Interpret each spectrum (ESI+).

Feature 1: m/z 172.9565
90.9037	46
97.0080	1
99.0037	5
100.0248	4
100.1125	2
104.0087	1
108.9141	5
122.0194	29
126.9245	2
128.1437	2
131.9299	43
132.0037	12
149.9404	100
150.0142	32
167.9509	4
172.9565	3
Likely iron adduct ion: FeC4H6N2Cl+. Estimated probability 0.97. Elutes at 13.1 min.

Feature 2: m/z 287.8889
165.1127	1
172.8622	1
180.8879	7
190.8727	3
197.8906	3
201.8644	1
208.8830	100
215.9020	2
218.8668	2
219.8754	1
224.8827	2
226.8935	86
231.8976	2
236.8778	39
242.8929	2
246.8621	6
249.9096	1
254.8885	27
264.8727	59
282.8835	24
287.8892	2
Likely inorganic or metal-containing ion. Estimated probability 0.80. Elutes at 13.1 min.

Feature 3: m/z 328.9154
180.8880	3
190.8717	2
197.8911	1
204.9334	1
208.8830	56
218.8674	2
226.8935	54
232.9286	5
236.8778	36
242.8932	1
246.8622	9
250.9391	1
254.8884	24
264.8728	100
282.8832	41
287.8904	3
Likely inorganic or metal-containing ion. Estimated probability 0.80. Elutes at 13.1 min.

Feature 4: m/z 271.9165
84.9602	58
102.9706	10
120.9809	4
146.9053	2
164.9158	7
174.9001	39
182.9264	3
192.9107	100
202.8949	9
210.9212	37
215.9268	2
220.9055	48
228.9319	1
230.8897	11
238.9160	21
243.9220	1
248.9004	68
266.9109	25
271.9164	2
Likely inorganic or metal-containing ion. Estimated probability 0.80. Elutes at 13.1 min.

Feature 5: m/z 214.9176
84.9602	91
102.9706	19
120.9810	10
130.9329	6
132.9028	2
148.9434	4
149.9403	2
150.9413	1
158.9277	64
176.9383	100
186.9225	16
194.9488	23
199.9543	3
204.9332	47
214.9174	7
Likely inorganic or metal-containing ion. Estimated probability 0.80. Elutes at 13.2 min.

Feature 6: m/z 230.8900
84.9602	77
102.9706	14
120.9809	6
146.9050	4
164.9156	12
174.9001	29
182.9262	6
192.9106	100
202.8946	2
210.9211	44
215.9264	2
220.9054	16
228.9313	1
Likely inorganic or metal-containing ion. Estimated probability 0.80. Elutes at 13.2 min.

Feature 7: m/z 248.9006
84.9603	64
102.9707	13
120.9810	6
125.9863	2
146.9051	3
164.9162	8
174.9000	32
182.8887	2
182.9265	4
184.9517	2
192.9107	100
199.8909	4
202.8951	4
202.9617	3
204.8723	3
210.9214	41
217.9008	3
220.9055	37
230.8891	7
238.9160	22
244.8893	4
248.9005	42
Likely inorganic or metal-containing ion. Estimated probability 0.80. Elutes at 13.2 min.

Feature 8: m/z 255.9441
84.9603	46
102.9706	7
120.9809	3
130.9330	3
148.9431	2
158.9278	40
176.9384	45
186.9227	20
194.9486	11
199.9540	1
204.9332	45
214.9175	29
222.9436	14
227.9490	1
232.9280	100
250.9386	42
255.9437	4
Likely inorganic or metal-containing ion. Estimated probability 0.80. Elutes at 13.2 min.

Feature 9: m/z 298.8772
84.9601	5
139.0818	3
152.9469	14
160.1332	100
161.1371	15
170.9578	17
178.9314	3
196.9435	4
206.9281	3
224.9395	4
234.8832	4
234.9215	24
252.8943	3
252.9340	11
Likely inorganic or metal-containing ion. Estimated probability 0.80. Elutes at 13.2 min.

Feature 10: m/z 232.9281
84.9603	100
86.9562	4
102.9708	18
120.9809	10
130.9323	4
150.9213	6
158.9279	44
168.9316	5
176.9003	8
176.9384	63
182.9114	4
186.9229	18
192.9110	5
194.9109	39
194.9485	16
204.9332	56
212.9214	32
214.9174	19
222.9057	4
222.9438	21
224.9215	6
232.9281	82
Likely inorganic or metal-containing ion. Estimated probability 0.80. Elutes at 13.2 min.

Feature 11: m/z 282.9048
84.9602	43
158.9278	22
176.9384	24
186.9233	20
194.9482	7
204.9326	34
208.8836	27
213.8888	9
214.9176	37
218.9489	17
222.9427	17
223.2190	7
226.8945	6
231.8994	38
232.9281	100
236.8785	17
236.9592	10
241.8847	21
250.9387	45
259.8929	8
Likely inorganic or metal-containing ion. Estimated probability 0.80. Elutes at 13.2 min.

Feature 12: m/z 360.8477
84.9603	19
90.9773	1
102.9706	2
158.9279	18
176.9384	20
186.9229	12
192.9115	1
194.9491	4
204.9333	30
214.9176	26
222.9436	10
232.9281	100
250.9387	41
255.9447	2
Likely inorganic or metal-containing ion. Estimated probability 0.80. Elutes at 13.2 min.

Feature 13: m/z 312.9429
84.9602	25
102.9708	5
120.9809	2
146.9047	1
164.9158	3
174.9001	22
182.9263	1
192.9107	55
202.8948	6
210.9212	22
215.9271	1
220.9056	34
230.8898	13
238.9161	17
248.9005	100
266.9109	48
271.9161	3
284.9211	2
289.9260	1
Likely inorganic or metal-containing ion. Estimated probability 0.80. Elutes at 13.2 min.

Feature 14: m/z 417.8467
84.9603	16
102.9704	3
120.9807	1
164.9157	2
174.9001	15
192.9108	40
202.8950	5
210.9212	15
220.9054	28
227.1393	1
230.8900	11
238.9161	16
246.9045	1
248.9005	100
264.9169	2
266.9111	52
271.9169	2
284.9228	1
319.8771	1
Likely inorganic or metal-containing ion. Estimated probability 0.80. Elutes at 13.2 min.

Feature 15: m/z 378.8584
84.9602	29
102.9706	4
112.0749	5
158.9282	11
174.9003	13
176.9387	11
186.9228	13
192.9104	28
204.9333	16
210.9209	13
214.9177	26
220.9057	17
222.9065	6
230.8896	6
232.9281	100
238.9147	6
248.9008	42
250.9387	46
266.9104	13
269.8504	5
Likely inorganic or metal-containing ion. Estimated probability 0.80. Elutes at 13.2 min.

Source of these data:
Source given for the study: environmental samples
Instrument: Q Exactive
Preparation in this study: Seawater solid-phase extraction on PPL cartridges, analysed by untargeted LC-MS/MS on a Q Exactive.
Sample: extract: PPL solid-phase extraction; material: coastal sea water DOM
Dataset: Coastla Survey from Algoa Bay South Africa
